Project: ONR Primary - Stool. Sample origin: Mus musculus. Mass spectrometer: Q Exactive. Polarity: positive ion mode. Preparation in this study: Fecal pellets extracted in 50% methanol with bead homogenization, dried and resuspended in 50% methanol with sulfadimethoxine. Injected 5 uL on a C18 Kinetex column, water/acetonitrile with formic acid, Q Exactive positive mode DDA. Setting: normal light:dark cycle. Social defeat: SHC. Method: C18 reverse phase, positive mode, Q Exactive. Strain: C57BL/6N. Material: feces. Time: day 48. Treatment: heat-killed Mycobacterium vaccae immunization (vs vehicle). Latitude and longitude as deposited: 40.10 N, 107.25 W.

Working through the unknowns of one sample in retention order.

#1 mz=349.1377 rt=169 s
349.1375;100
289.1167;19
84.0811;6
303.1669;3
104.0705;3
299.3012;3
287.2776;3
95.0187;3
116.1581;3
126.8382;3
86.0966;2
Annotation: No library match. No confident formula. Losses from the precursor: C2H4O2 to 289.1167. By mass alone: 104.0705 C4H10NO2+, 86.0966 C5H12N+, 84.0811 C5H10N+. Possible markers: 84.0811 (lysine or pipecolate immonium).

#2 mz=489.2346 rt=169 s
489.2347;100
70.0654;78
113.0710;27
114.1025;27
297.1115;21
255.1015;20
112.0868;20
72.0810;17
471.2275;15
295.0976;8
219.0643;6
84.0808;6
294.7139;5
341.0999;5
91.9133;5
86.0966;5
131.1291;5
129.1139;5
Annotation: Ion formula probably C24H33N4O7+. This scan alone may not settle the call.
Annotated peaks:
  489.2347 = precursor
  297.1115 = C18H17O4+
  295.0976 = C18H15O4+
  255.1015 = C16H15O3+
  219.0643 = C12H11O4+
  131.1291 = C5H15N4+
  129.1139 = C5H13N4+
  114.1025 = C5H12N3+
  113.0710 = C5H9N2O+
  112.0868 = C5H10N3+
  86.0966 = C5H12N+
  84.0808 = C5H10N+
  72.0810 = C4H10N+
  70.0654 = C4H8N+

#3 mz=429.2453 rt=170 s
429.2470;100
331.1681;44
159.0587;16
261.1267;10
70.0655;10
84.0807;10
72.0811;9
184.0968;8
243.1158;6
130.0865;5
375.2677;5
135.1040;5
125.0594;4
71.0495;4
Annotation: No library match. No confident formula. By mass alone: 130.0865 C6H12NO2+, 125.0594 C7H9O2+, 84.0807 C5H10N+, 72.0811 C4H10N+, 71.0495 C4H7O+, 70.0655 C4H8N+. Possible markers: 84.0807 (lysine or pipecolate immonium), 70.0655 (proline immonium).

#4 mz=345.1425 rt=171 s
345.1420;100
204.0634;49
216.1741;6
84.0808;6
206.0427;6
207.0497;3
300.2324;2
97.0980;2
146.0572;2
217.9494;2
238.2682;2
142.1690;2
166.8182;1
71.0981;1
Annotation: Ion formula probably C16H22N2NaO5+. This scan alone may not settle the call.
Annotated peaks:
  345.1420 = precursor
  206.0427 = C8H9NNaO4+
  204.0634 = C9H11NNaO3+
  84.0808 = C5H10N+

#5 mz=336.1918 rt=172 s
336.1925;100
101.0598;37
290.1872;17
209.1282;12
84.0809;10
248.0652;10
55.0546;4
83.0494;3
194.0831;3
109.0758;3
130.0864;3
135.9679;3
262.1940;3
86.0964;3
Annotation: C17H26N3O4+; most likely C17H25N3O4 as [M+H]+. No structure assigned. This scan alone may not settle the call.
Annotated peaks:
  336.1925 = precursor
  290.1872 = C16H24N3O2+ (CH2O2 lost)
  209.1282 = C11H17N2O2+
  130.0864 = C6H12NO2+
  109.0758 = C6H9N2+
  101.0598 = C5H9O2+
  86.0964 = C5H12N+
  84.0809 = C5H10N+
  83.0494 = C5H7O+
  55.0546 = C4H7+
Structure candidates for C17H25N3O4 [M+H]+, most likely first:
  Ile-Gly-Phe, CCC(C)C(N)C(=O)NCC(=O)NC(Cc1ccccc1)C(=O)O 42%
  Leu-Gly-Phe, CC(C)CC(N)C(=O)NCC(=O)NC(Cc1ccccc1)C(=O)O 11%
  something else 47%

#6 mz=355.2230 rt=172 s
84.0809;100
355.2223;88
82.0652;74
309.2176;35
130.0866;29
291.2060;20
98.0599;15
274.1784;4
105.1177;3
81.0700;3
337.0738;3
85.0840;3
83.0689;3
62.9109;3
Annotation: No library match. Tentative formulas, best first: C18H31N2O5+ (83% of fragment height). Top candidate: [M+H]+ of C18H30N2O5. If C18H31N2O5+: assigned ions: 309.2176 C17H29N2O3+, 291.2060 C17H27N2O2+, 130.0866 C6H12NO2+, 98.0599 C5H8NO+, 84.0809 C5H10N+, 82.0652 C5H8N+. Losses from the precursor: CH2O2 to 309.2176.

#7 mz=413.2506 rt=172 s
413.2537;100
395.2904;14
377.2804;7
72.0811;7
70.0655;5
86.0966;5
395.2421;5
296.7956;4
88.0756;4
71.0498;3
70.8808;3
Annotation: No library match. No confident formula. By mass alone: 88.0756 C4H10NO+, 86.0966 C5H12N+, 72.0811 C4H10N+, 71.0498 C4H7O+, 70.0655 C4H8N+. Possible markers: 86.0966 (leucine or isoleucine immonium), 70.0655 (proline immonium).

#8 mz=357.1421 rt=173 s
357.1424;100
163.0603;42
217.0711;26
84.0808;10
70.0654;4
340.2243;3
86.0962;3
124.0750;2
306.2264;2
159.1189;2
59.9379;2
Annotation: Ion formula probably C17H22N2NaO5+. This ion alone may not settle the call.
Annotated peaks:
  357.1424 = precursor
  217.0711 = C10H12NNaO3+•
  163.0603 = C6H11O5+
  124.0750 = C7H10NO+
  86.0962 = C5H12N+
  84.0808 = C5H10N+
  70.0654 = C4H8N+

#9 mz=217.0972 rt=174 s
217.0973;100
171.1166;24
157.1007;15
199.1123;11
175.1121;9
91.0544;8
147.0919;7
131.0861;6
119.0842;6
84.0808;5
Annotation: Ion formula probably C12H13N2O2+. This scan alone may not settle the call.

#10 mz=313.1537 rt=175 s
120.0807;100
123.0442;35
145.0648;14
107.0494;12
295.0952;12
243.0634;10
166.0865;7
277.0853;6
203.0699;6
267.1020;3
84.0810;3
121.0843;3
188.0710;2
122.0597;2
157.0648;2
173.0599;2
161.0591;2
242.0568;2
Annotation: [M+H]+ of C18H20N2O3; probably Phe-Phe, NC(Cc1ccccc1)C(=O)NC(Cc1ccccc1)C(=O)O or a near isomer. Class: Carboxylic acids and derivatives.
Annotated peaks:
  203.0699 = C12H11O3+
  166.0865 = C9H12NO2+
  145.0648 = C10H9O+
  123.0442 = C7H7O2+
  120.0807 = C8H10N+
  107.0494 = C7H7O+
Structure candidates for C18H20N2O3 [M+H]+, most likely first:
  Phe-Phe, NC(Cc1ccccc1)C(=O)NC(Cc1ccccc1)C(=O)O 87%
  something else 13%

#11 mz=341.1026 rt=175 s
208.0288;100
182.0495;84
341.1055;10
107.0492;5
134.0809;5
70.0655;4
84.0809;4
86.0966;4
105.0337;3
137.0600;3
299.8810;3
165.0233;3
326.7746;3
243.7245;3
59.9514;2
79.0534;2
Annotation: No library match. No confident formula. By mass alone: 107.0492 C7H7O+.

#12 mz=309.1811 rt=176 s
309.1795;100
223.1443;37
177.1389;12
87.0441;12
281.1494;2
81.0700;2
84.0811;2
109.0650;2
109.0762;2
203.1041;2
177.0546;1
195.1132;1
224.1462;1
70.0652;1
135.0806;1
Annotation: C16H25N2O4+; most likely C16H24N2O4 as [M+H]+. No structure assigned. This scan alone may not settle the call.
Annotated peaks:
  309.1795 = precursor
  281.1494 = C14H21N2O4+ (C2H4 lost)
  223.1443 = C12H19N2O2+ (C4H6O2 lost)
  177.1389 = C11H17N2+
  109.0762 = C6H9N2+
  109.0650 = C7H9O+
  87.0441 = C4H7O2+
  84.0811 = C5H10N+
  81.0700 = C6H9+
Structure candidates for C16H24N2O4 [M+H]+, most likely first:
  COC(=O)C(CC(C)C)NC(=O)C(N)Cc1ccc(O)cc1 (in silico) 15%
  something else 85%

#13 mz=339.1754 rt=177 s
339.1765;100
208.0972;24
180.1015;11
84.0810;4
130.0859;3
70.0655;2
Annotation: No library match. Tentative formulas, best first: C13H27N2O8+ (100% of fragment height). If C13H27N2O8+: main product ions: 208.0972 C11H14NO3+, 180.1015 C10H14NO2+, 130.0859 C6H12NO2+, 84.0810 C5H10N+, 70.0655 C4H8N+.

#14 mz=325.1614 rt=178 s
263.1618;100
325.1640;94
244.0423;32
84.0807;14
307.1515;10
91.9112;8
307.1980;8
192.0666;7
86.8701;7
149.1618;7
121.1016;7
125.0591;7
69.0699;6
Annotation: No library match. No confident formula. Losses from the precursor: H2O to 307.1515. By mass alone: 121.1016 C9H13+, 84.0807 C5H10N+, 69.0699 C5H9+.

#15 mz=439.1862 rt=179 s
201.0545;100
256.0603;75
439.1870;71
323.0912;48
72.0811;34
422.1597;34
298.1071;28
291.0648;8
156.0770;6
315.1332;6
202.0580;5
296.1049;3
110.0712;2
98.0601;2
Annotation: C24H27N2O6+; most likely C24H26N2O6 as [M+H]+. No structure assigned.
Annotated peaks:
  439.1870 = precursor
  422.1597 = C24H24NO6+ (NH3 lost)
  323.0912 = C19H15O5+
  315.1332 = C17H19N2O4+
  298.1071 = C17H16NO4+
  291.0648 = C18H11O4+
  256.0603 = C14H10NO4+
  201.0545 = C12H9O3+
  72.0811 = C4H10N+
